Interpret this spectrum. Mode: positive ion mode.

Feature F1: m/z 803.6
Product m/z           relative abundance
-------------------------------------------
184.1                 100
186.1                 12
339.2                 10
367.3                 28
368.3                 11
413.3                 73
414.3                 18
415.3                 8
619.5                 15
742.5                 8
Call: Tentatively the lipid PC 34:4;O2 (C42H76NO10P, [M+NH4]+). Eluted at 537 s.

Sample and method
Source given for the study: Bryozoan and Tunicates
MS platform: maXis
Study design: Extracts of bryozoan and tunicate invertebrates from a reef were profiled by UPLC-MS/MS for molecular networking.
Preparation in this study: Invertebrate extracts analysed by UPLC-MS/MS on a maXis instrument.
Material: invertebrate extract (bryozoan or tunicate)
Method: UPLC-MS/MS, maXis
Dataset: Moorea Reef Invertebrate Interactions UPLC MS/MS
Accession: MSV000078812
